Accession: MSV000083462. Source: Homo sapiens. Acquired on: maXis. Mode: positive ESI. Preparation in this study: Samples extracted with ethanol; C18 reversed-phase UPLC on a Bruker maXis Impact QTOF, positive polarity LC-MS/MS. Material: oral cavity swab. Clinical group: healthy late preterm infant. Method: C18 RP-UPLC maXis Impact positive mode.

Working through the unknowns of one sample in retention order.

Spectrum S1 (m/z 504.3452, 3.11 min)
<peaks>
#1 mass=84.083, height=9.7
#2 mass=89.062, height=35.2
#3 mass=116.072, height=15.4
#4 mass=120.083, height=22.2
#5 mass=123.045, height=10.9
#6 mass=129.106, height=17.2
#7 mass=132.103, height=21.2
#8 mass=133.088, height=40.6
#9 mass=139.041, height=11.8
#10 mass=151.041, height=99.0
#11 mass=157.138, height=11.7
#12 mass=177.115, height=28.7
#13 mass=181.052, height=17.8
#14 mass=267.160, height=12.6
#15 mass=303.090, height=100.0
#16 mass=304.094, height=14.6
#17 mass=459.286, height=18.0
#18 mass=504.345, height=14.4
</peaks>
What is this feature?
Losses from the precursor: C2H7N to 459.286. Small ions: 116.072 C5H10NO2+.

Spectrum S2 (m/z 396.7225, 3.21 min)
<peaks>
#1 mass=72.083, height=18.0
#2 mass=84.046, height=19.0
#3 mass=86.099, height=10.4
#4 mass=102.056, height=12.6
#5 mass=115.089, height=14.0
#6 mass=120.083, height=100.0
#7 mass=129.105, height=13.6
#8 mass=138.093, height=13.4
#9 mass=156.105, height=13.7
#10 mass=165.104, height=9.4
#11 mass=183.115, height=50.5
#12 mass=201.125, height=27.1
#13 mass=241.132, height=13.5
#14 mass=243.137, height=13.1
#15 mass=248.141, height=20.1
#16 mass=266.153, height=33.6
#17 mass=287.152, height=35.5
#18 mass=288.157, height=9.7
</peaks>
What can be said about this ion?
Small ions: 102.056 C4H8NO2+, 84.046 C4H6NO+, 72.083 C4H10N+.

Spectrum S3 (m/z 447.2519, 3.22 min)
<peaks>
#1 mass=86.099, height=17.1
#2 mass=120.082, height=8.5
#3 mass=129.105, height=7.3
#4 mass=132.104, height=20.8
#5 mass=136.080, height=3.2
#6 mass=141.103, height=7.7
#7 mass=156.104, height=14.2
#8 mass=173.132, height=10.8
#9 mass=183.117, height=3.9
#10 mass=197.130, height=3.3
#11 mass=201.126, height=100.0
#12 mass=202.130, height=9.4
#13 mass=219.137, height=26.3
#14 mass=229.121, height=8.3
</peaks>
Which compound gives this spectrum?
Small ions: 156.104 C8H14NO2+, 86.099 C5H12N+.

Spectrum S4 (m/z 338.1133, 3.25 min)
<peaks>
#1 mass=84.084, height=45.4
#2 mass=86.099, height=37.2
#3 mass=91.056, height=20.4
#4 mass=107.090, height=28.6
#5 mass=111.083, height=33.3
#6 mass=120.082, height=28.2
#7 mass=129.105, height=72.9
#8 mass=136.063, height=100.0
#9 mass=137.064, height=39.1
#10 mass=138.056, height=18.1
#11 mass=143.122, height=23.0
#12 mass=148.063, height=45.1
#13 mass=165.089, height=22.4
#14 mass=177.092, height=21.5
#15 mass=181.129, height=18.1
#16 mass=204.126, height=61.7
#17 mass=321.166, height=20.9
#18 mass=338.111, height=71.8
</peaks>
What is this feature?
Small ions: 111.083 C7H11O+, 86.099 C5H12N+.

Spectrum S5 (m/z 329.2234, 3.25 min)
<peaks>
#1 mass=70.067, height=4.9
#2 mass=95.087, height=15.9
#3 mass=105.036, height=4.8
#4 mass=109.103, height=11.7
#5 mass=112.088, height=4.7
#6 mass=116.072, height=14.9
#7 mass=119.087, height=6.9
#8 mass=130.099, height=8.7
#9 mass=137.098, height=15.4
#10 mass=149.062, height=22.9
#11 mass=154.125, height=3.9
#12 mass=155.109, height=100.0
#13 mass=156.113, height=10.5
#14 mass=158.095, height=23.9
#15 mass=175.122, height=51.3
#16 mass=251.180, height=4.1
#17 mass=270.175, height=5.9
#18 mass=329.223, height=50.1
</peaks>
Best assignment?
C15H29N4O4+; most likely C15H28N4O4 as [M+H]+. No structure assigned.

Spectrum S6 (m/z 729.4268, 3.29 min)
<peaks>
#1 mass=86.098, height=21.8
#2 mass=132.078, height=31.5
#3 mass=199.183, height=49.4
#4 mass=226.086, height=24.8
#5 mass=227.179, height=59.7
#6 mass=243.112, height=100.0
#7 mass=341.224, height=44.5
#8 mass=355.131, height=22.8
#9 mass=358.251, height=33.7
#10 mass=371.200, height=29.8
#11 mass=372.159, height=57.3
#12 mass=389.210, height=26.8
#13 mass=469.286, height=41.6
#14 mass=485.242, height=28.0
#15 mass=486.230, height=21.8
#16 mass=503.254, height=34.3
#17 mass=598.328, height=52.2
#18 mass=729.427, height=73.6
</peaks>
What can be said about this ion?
Formula candidates: C35H61N4O12+ (score 0.16, explains 100%). Small ions: 86.098 C5H12N+.

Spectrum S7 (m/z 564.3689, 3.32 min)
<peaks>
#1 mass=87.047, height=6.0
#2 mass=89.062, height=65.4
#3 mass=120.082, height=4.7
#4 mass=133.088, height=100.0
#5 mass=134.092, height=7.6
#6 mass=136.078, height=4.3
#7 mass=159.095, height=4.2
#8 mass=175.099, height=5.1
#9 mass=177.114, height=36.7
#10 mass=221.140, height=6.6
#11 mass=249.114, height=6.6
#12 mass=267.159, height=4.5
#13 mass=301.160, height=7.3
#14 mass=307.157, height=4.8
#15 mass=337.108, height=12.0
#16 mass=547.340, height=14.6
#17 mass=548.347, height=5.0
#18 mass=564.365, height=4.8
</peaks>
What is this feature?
Losses from the precursor: NH3 to 547.340. Small ions: 89.062 C4H9O2+.

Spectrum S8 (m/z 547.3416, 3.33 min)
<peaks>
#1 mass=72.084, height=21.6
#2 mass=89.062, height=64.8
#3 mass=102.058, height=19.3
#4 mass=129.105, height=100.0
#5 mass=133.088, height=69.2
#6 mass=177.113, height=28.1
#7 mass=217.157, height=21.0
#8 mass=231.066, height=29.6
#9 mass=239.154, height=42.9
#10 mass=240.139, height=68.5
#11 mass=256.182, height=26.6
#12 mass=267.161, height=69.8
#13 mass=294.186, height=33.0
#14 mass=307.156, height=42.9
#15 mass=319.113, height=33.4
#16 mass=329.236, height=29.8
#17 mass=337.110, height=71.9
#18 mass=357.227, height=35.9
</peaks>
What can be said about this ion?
Not annotated.

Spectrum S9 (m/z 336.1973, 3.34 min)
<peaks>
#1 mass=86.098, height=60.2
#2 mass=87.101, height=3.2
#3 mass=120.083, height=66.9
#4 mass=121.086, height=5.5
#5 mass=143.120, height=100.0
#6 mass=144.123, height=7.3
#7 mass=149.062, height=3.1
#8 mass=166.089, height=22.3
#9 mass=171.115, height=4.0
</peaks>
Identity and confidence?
Small ions: 143.120 C7H15N2O+, 86.098 C5H12N+.

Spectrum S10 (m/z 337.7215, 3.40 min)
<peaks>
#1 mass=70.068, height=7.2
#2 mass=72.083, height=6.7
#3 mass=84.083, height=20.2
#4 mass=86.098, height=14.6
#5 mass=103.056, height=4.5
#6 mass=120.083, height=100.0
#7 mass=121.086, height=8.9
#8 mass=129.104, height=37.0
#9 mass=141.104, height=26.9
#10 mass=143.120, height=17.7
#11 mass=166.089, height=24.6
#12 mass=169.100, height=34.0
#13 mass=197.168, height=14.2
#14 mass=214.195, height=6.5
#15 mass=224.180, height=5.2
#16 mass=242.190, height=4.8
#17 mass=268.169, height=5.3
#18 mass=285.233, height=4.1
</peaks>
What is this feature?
Small ions: 129.104 C6H13N2O+, 86.098 C5H12N+, 84.083 C5H10N+, 72.083 C4H10N+.

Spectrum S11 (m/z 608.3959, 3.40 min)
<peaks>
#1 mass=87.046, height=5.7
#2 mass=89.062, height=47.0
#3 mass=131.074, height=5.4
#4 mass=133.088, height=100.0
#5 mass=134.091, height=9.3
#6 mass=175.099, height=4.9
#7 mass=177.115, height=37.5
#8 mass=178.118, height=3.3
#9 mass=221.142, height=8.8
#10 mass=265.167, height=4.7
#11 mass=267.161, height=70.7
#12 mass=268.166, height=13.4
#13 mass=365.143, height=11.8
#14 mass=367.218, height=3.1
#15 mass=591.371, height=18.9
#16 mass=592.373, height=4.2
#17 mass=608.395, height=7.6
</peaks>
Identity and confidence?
Losses from the precursor: NH3 to 591.371. Small ions: 89.062 C4H9O2+, 87.046 C4H7O2+.

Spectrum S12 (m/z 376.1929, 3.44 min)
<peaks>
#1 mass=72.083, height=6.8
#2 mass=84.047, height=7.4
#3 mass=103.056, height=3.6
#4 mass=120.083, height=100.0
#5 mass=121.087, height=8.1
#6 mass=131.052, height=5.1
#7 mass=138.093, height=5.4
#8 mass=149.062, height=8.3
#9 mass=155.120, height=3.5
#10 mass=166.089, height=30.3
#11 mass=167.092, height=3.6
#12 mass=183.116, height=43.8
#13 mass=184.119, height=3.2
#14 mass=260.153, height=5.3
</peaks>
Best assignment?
Tentative composition C16H30N3O5S+. A better scan would help confirm this.
Peaks: m/z 131.052 C6H11OS+ | m/z 138.093 C8H12NO+ | m/z 149.062 C6H13O2S+ | m/z 166.089 C6H16NO2S+ | m/z 183.116 C14H15+

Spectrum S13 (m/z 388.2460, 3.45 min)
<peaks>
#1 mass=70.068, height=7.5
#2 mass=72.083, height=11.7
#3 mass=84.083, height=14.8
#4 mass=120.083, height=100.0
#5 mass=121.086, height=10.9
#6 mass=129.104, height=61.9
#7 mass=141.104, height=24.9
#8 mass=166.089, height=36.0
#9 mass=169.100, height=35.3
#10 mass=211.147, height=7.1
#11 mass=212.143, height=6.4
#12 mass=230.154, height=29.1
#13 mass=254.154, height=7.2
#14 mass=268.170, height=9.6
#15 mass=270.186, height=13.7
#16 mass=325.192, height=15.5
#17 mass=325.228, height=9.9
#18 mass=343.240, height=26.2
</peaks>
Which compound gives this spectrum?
Small ions: 141.104 C7H13N2O+, 129.104 C6H13N2O+, 84.083 C5H10N+.

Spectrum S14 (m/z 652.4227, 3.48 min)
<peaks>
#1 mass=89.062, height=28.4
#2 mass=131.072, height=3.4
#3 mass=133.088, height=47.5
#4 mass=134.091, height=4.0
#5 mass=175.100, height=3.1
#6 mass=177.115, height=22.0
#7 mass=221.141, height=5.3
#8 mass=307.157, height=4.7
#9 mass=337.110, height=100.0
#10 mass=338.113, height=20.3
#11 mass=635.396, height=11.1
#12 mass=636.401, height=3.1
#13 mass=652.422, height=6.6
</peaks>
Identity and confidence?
Tentative composition C32H62NO12+. This spectrum alone may not be enough to confirm it.

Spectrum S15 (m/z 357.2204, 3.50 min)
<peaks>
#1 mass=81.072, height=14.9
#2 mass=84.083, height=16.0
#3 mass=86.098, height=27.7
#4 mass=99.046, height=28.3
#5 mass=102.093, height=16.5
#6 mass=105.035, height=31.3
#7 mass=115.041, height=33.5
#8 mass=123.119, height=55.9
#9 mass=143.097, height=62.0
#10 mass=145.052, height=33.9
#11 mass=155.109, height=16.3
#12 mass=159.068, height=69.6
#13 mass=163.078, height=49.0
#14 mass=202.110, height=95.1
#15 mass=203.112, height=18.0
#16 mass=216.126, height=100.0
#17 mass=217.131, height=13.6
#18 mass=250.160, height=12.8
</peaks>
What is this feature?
Reads as magnesium adduct ion (MgC17H34N2O2Cl+).

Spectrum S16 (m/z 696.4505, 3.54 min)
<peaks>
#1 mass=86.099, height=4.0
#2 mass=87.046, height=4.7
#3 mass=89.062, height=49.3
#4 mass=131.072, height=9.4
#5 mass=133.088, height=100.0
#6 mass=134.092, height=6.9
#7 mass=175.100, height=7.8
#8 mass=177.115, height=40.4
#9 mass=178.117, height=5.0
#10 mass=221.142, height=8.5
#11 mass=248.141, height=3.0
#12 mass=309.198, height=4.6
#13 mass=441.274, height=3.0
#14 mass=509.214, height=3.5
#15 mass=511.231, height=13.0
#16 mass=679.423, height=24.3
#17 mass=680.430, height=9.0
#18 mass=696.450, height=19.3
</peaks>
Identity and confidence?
Losses from the precursor: NH3 to 679.423. Small ions: 89.062 C4H9O2+.

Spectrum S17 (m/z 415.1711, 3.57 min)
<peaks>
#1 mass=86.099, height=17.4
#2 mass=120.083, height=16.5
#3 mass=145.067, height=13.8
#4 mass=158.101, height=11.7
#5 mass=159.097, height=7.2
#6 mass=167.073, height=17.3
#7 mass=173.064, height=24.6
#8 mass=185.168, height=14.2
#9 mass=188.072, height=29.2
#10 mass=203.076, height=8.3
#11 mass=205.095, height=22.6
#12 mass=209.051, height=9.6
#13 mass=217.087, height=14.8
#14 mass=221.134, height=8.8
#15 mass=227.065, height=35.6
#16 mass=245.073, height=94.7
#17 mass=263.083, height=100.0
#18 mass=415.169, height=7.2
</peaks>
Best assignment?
Formula candidates: C22H27N2O4S+ (score 0.12, explains 88%).

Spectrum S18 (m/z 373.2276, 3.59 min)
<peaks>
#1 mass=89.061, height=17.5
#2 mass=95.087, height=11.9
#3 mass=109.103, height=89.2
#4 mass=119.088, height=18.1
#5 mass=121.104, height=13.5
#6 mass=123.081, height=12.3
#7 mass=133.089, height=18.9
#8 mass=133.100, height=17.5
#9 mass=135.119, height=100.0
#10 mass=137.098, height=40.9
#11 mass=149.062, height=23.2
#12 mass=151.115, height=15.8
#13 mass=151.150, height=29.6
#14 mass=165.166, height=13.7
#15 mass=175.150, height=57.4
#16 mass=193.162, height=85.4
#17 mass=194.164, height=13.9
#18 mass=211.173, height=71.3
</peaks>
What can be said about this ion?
Losses from the precursor: C6H10O5 to 211.173, C6H12O6 to 193.162. Small ions: 151.150 C11H19+, 135.119 C10H15+, 109.103 C8H13+, 95.087 C7H11+, 89.061 C4H9O2+.

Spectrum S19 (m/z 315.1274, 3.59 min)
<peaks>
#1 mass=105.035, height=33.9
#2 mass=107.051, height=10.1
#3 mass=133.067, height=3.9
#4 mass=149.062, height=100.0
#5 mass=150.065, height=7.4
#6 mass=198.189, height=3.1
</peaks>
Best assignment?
Tentative composition C18H19O5+. Much of the strong signal is not assigned to this ion.

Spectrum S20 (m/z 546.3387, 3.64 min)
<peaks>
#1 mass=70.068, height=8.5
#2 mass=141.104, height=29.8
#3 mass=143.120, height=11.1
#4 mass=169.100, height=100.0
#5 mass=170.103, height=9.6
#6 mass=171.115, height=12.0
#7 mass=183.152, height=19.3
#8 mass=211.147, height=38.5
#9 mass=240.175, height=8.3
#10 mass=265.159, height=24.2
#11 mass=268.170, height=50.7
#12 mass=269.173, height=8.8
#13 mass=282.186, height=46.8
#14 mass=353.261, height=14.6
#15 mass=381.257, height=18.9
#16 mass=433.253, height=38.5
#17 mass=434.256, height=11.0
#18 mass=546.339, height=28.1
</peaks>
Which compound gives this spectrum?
Small ions: 143.120 C7H15N2O+, 141.104 C7H13N2O+.

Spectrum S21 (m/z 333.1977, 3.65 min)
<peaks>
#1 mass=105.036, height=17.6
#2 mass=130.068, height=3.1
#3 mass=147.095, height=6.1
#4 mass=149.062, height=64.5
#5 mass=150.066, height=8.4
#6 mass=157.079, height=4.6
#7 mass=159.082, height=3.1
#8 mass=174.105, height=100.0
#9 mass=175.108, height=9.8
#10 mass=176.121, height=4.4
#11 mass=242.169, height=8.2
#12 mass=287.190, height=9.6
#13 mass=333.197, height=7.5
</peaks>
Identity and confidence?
Formula candidates: C14H29N4O3S+ (score 0.20, explains 97%).

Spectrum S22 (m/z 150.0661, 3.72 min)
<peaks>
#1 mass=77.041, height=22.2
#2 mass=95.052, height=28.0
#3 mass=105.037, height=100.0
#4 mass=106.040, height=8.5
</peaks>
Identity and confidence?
C7H8N3O+; most likely C7H7N3O as [M+H]+. No structure assigned. Much of the strong signal is not assigned to this ion.

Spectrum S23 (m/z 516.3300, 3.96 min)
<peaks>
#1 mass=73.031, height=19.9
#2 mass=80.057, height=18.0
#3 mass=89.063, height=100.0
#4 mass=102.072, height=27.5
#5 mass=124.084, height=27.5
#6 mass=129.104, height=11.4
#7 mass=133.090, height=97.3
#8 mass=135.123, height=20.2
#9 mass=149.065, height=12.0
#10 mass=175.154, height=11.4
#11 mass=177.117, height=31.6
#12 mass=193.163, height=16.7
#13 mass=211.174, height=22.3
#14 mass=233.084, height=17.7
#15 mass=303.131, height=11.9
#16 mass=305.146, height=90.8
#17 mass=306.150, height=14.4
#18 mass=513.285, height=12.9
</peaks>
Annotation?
Not annotated.

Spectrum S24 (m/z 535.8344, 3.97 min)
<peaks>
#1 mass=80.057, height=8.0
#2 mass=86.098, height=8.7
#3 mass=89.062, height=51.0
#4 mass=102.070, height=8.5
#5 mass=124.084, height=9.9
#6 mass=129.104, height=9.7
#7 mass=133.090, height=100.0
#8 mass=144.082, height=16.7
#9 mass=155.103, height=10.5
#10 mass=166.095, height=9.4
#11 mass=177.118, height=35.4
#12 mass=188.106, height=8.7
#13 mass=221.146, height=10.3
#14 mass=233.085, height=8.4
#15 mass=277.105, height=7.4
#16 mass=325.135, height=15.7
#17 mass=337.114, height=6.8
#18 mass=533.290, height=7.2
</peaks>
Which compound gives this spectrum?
Small ions: 129.104 C6H13N2O+, 86.098 C5H12N+.

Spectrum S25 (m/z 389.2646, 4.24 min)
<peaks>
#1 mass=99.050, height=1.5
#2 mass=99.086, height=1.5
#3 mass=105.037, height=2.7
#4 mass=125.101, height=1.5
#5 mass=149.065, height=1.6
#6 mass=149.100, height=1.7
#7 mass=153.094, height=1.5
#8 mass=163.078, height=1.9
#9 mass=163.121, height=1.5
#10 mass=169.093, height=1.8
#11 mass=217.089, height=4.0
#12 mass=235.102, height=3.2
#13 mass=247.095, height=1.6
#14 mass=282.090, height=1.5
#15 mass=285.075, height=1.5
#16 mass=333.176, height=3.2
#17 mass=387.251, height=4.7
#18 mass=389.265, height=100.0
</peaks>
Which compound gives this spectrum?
Tentative composition C24H37O4+. A better scan would help confirm this.
